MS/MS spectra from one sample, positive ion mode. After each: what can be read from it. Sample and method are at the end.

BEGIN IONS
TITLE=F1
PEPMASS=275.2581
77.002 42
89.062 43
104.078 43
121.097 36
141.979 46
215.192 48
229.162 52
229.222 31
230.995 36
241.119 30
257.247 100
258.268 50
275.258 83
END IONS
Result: Ion formula probably C16H35O3+. A better scan would help confirm this. Much of the strong signal is not assigned to this ion. RT 474 s.

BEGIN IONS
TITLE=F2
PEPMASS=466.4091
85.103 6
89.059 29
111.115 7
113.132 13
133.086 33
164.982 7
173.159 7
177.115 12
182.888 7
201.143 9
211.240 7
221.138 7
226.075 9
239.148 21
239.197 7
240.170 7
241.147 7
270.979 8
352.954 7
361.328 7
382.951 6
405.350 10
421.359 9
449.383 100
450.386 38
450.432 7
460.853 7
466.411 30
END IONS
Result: Ion formula probably C25H56NO6+. This ion alone may not settle the call. RT 478 s.
Peak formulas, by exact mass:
  466.411 = C25H56NO6+ (precursor)
  449.383 = C25H53O6+ loss of NH3
  361.328 = C21H45O4+
  239.148 = C10H23O6+
  211.240 = C15H31+
  113.132 = C8H17+

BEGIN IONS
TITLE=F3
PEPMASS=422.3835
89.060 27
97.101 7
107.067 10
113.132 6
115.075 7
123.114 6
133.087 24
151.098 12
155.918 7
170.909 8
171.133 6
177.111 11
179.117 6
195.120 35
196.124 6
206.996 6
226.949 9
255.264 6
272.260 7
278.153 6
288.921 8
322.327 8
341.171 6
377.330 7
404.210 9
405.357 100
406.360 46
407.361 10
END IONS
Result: Ion formula probably C23H52NO5+. RT 479 s.
Peak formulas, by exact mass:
  405.357 = C23H49O5+ loss of NH3
  151.098 = C6H15O4+
  115.075 = C6H11O2+
  113.132 = C8H17+
  97.101 = C7H13+
Possible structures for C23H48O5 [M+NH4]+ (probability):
  2-[2-[2-(2-pentadecoxyethoxy)ethoxy]ethoxy]ethanol, CCCCCCCCCCCCCCCOCCOCCOCCOCCO: 38%
  something else: 62%

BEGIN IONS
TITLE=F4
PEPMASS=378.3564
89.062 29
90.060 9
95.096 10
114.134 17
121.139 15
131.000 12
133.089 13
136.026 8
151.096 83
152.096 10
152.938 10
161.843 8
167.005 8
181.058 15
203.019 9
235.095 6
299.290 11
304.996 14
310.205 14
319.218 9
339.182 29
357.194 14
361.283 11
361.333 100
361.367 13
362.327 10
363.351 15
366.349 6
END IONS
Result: Ion formula probably C21H48NO4+. A better scan would help confirm this. Much of the strong signal is not assigned to this ion. RT 479 s.

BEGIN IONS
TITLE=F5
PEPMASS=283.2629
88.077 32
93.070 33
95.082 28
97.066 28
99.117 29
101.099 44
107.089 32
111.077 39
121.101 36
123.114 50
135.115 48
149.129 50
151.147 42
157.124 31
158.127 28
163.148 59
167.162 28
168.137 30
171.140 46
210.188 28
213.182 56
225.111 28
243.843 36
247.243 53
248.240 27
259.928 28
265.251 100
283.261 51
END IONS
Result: Composition C18H35O2+; not identified further. Much of the strong signal is not assigned to this ion. RT 479 s.

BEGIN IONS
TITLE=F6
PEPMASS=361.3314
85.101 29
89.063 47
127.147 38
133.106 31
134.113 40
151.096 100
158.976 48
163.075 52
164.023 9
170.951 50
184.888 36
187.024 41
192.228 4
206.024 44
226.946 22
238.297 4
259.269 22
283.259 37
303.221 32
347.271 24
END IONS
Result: Ion formula probably C21H45O4+. A better scan would help confirm this. Much of the strong signal is not assigned to this ion. RT 480 s.

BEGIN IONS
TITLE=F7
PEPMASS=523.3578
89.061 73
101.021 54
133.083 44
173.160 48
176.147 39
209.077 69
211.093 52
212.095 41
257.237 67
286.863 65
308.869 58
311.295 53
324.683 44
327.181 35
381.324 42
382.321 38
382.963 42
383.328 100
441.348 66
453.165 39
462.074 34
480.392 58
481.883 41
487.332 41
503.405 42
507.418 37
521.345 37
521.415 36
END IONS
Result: Ion formula probably C28H52NaO7+. This ion alone may not settle the call. RT 480 s.

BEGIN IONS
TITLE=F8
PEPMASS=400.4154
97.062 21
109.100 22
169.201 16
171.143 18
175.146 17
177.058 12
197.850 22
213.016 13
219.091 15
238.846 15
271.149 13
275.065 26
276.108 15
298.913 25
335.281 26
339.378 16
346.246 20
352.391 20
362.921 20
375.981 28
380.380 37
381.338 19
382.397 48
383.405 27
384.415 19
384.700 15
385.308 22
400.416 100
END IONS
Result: Ion formula probably C25H54NO2+. A better scan would help confirm this. Much of the strong signal is not assigned to this ion. RT 482 s.

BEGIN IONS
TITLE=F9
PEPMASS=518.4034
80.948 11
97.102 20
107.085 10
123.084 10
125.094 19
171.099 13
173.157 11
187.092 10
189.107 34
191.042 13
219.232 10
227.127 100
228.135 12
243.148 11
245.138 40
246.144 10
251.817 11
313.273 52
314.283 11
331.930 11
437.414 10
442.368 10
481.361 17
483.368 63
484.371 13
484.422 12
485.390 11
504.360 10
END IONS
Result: Ion formula probably C28H56NO7+. RT 483 s.
Peak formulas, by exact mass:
  483.368 = C28H51O6+ loss of H2O + NH3
  313.273 = C19H37O3+
  245.138 = C12H21O5+
  227.127 = C12H19O4+
  107.085 = C8H11+
  97.102 = C7H13+

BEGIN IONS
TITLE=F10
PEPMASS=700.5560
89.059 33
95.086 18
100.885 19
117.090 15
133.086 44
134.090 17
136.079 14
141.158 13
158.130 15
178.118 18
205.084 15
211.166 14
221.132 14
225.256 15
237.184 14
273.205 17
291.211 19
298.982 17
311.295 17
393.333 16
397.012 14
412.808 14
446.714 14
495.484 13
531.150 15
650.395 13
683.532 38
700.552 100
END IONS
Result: Ion formula probably C36H78NO11+. A better scan would help confirm this. RT 490 s.

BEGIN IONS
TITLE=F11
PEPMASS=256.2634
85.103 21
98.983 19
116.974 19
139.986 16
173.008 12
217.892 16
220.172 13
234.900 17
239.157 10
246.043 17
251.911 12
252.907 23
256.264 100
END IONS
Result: Ion formula probably C16H34NO+. A better scan would help confirm this. Much of the strong signal is not assigned to this ion. RT 491 s.

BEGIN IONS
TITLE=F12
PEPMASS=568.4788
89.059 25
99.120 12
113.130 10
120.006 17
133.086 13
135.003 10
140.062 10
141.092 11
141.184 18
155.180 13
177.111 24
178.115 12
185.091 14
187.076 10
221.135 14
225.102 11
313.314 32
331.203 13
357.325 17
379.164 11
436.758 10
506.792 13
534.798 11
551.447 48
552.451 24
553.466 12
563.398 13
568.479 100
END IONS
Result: Composition C30H66NO8+; not identified further. A better scan would help confirm this. RT 492 s.

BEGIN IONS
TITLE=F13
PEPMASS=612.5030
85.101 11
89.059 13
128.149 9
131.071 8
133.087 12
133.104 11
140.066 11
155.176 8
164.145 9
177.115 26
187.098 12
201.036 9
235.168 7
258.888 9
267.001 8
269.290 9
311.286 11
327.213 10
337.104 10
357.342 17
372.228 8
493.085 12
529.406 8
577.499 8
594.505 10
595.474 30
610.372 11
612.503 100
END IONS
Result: Ion formula probably C32H70NO9+. A better scan would help confirm this. RT 493 s.

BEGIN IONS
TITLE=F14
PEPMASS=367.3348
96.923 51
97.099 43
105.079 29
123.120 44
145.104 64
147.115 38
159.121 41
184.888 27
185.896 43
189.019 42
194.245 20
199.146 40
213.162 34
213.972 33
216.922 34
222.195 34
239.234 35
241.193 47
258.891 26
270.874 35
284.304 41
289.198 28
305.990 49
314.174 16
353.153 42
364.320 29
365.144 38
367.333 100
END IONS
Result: Ion formula probably C27H43+. A better scan would help confirm this. Much of the strong signal is not assigned to this ion. RT 494 s.

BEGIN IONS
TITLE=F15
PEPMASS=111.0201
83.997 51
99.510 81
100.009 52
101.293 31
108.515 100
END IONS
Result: Ion formula probably C2H8O3P+. A better scan would help confirm this. Much of the strong signal is not assigned to this ion. RT 495 s.

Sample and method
Source: Homo sapiens
Instrument: maXis
Sample: method: C18 positive ESI, maXis Q-TOF; material: skin swab, Foot; clinical group: healthy; treatment: personal products resumed; time: week 9
Dataset: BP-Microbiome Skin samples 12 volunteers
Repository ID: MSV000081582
